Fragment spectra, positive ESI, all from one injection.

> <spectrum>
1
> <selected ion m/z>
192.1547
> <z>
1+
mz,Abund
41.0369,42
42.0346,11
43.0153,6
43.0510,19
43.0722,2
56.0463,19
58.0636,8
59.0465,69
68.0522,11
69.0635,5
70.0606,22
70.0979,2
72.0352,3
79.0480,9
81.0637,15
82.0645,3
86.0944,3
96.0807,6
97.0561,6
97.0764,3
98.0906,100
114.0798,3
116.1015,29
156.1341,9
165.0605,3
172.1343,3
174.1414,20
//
No formula scored well. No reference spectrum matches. Retention 0.5 min.

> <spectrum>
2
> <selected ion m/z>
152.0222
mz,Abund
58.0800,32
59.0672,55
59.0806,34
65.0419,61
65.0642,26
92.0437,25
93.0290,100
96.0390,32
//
Best ion formula, uncertain: C4H7KN3O+. Another ion of the same compound would help confirm this. Some main peaks are unassigned, so the spectrum may be mixed. Retention 0.5 min.

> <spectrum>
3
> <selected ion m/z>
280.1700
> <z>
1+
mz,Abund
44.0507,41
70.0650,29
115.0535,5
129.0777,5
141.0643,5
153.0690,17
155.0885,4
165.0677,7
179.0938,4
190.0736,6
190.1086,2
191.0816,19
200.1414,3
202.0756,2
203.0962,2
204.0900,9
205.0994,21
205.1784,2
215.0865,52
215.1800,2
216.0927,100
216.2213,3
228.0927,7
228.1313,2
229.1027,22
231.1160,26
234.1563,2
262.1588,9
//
Likely E-10-Hydroxynortriptyline, CNCCC=C1c2ccccc2CC(O)c2ccccc21 (C19H21NO, [M+H]+). Likely class: Dibenzocycloheptenes. (p = 0.78). Retention 0.6 min.
Ranked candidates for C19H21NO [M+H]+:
- 0.78 E-10-Hydroxynortriptyline, CNCCC=C1c2ccccc2CC(O)c2ccccc21
- 0.22 not listed
Peak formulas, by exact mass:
- 262.1588 = C19H20N+
- 231.1160 = C18H15+
- 216.0927 = C17H12+•
- 205.0994 = C16H13+
- 153.0690 = C12H9+
- 115.0535 = C9H7+
- 70.0650 = C4H8N+

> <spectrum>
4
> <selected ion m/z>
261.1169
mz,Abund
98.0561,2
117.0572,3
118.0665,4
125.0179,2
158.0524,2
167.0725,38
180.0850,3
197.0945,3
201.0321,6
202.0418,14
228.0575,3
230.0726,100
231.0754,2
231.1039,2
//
Tentatively 3-(4-chlorophenyl)-N-methyl-3-pyridin-2-ylpropan-1-amine, CNCCC(c1ccc(Cl)cc1)c1ccccn1 (C15H17ClN2, [M+H]+). Likely class: Benzene and substituted derivatives. (p = 0.69). Retention 0.6 min.
Ranked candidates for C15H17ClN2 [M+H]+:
- 0.69 3-(4-chlorophenyl)-N-methyl-3-pyridin-2-ylpropan-1-amine, CNCCC(c1ccc(Cl)cc1)c1ccccn1
- 0.31 not listed
Peak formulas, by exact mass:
- 230.0726 = C14H13ClN+
- 202.0418 = C12H9ClN+
- 167.0725 = C12H9N+•

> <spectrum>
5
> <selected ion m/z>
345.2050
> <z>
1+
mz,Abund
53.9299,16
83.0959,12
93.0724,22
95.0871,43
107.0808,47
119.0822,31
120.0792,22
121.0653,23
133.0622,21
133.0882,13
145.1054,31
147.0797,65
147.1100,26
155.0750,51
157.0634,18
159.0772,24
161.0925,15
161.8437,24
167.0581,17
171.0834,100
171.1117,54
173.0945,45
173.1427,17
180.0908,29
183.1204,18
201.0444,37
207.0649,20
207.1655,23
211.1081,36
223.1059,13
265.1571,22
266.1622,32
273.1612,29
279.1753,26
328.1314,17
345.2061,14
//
Low-mass fragments fit 121.0653 C8H9O+, 107.0808 C3H11N2O2+. No formula scored well. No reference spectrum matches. Retention 0.6 min.

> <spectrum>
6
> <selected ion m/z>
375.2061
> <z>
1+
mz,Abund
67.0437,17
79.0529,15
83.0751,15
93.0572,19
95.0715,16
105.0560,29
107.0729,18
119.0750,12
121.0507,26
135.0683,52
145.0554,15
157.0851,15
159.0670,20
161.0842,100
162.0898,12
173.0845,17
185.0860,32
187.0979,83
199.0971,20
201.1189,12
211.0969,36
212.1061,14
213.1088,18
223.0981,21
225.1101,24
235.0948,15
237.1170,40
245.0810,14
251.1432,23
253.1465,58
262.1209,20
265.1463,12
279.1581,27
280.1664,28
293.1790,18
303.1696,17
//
Tentative formulas, best first: C16H31N4O4S+ (score 0.10, explains 100%). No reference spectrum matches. Retention 0.6 min.

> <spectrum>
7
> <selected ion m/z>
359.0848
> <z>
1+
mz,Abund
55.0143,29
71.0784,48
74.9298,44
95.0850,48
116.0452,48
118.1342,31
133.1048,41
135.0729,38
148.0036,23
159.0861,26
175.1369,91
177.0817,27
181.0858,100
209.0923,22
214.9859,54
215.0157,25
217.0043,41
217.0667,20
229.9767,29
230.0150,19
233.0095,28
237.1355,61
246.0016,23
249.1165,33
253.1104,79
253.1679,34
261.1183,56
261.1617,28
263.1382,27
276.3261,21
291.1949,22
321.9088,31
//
Low-mass fragments fit 118.1342 C5H16N3+, 95.0850 C7H11+. No formula scored well. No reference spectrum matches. Retention 0.7 min.

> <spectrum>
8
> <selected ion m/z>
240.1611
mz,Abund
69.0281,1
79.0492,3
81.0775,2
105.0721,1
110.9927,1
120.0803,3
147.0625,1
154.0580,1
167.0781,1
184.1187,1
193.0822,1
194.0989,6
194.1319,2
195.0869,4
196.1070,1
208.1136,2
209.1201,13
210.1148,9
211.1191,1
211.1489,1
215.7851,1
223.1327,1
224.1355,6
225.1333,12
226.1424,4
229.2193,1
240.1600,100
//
Precursor loses NH3 to 223.1327. No formula scored well. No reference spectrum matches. Retention 0.7 min.

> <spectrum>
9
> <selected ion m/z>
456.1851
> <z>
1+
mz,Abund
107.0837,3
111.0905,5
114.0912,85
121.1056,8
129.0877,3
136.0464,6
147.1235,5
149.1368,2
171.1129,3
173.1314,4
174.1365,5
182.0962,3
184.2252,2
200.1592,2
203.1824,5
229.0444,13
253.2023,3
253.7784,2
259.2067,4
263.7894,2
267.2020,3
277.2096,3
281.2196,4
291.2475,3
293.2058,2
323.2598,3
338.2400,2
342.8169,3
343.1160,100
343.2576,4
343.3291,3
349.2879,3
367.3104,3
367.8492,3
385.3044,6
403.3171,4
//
Low-mass fragments fit 147.1235 C5H15N4O+, 114.0912 C6H12NO+. No formula scored well. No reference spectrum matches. Retention 0.8 min.

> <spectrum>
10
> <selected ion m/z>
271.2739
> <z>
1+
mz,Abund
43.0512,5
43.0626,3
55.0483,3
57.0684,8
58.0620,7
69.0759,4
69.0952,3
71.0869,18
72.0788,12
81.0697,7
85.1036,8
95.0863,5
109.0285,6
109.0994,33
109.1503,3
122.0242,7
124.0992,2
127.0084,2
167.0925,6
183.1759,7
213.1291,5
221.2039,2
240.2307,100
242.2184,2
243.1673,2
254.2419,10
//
Precursor loses CH5N to 240.2307. No formula scored well. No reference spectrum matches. Retention 0.8 min.

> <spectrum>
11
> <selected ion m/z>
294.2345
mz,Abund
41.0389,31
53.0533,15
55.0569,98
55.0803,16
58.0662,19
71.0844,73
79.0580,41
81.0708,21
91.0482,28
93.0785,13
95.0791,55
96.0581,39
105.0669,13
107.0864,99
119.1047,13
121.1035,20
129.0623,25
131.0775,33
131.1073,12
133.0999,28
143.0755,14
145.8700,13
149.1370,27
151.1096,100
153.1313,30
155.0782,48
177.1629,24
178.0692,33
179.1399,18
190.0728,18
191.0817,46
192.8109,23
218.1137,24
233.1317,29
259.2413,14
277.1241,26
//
Low-mass fragments fit 71.0844 C5H11+, 41.0389 C3H5+. No formula scored well. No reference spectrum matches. Retention 0.9 min.

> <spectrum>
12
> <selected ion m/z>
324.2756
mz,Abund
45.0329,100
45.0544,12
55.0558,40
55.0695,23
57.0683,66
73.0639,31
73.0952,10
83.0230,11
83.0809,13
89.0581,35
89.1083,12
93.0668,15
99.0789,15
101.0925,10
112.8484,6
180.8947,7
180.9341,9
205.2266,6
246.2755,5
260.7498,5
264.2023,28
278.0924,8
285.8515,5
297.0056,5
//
Low-mass fragments fit 83.0230 C3H3N2O+, 45.0329 C2H5O+. No formula scored well. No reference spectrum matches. Retention 1.0 min.

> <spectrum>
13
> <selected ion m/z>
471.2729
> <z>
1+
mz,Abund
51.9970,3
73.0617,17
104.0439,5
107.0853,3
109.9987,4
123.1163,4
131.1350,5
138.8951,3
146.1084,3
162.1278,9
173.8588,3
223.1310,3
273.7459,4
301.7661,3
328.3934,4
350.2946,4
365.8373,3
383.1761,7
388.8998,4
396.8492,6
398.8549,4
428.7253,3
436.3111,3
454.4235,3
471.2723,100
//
Low-mass fragments fit 162.1278 C11H16N+, 123.1163 C9H15+, 107.0853 C8H11+. No formula scored well. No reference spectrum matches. Retention 1.0 min.

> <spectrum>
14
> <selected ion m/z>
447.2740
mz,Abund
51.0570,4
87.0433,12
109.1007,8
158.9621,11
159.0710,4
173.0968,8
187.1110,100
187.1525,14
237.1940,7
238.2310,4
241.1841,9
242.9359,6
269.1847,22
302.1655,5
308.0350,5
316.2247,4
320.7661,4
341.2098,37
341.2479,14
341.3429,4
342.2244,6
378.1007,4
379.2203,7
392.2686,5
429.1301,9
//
Best ion formula, uncertain: C26H39O6+. (p = 0.60). Retention 1.1 min.
Peak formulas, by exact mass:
- 341.2479 = C23H33O2+
- 341.2098 = C22H29O3+
- 187.1110 = C13H15O+
- 109.1007 = C8H13+
- 87.0433 = C4H7O2+

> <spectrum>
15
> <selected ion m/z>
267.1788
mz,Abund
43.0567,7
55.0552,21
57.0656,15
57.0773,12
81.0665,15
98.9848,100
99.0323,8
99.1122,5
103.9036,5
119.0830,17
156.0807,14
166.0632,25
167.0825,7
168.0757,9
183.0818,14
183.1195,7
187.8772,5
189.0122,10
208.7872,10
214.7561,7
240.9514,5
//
Low-mass fragments fit 168.0757 C7H10N3O2+. No formula scored well. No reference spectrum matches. Retention 1.2 min.

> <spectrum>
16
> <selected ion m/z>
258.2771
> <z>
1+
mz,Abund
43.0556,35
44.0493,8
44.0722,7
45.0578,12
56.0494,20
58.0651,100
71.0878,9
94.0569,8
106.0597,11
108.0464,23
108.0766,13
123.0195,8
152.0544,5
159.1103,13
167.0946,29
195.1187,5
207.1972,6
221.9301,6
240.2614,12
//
Low-mass fragments fit 58.0651 C3H8N+, 56.0494 C3H6N+, 44.0493 C2H6N+. No formula scored well. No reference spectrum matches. Retention 1.4 min.

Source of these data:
Preparation in this study: Urine frozen at -80 C; analysed by Q-TOF LC-MS/MS in positive mode; pooled group samples injected at two volumes.
Run type: pooled QC
Method: Q-TOF LC-MS/MS positive mode
Project: Metabolomics Workbench ST000329 - GNPS - Minimal change disease and focal segmental sclerosis in urine
Tags: Metabolomics Workbench, ST000329, Metabolomics
Accession: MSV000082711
